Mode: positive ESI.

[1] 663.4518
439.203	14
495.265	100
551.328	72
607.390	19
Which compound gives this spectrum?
[M+H]+ of C42H63O4P, probably Tris(2,4-di-tert-butylphenyl)phosphate, CC(C)(C)c1ccc(OP(=O)(Oc2ccc(C(C)(C)C)cc2C(C)(C)C)Oc2ccc(C(C)(C)C)cc2C(C)(C)C)c(C(C)(C)C)c1. Class: Organic phosphoric acids and derivatives. Confidence 0.80. It comes off at 4149 s.
Structure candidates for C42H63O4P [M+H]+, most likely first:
Tris(2,4-di-tert-butylphenyl)phosphate, CC(C)(C)c1ccc(OP(=O)(Oc2ccc(C(C)(C)C)cc2C(C)(C)C)Oc2ccc(C(C)(C)C)cc2C(C)(C)C)c(C(C)(C)C)c1 (80%)
tris(3,5-ditert-butylphenyl) phosphate, CC(C)(C)c1cc(OP(=O)(Oc2cc(C(C)(C)C)cc(C(C)(C)C)c2)Oc2cc(C(C)(C)C)cc(C(C)(C)C)c2)cc(C(C)(C)C)c1 (4%)
other (16%)
Annotated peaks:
607.390 C38H56O4P+ loss of C4H8
551.328 C34H48O4P+
495.265 C30H40O4P+
439.203 C26H32O4P+

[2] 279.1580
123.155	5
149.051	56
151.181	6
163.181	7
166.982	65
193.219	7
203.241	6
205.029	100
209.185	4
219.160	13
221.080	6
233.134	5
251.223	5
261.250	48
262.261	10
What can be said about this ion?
Ion formula C16H23O4+; adduct and structure open. This scan alone may not settle the call. Much of the strong signal is not assigned to this ion. It comes off at 4148 s.

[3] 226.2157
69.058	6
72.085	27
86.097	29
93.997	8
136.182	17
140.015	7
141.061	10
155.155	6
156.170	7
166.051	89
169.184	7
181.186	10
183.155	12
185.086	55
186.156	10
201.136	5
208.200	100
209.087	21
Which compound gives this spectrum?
Tentative composition C14H28NO+. The call may need more than this one scan. Much of the strong signal is not assigned to this ion. It comes off at 4154 s.

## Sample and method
Source: Papio anubis
MS platform: LTQ Orbitrap Velos (Thermo Scientific)
Sample metadata: material: fetal cardiac tissue
Title: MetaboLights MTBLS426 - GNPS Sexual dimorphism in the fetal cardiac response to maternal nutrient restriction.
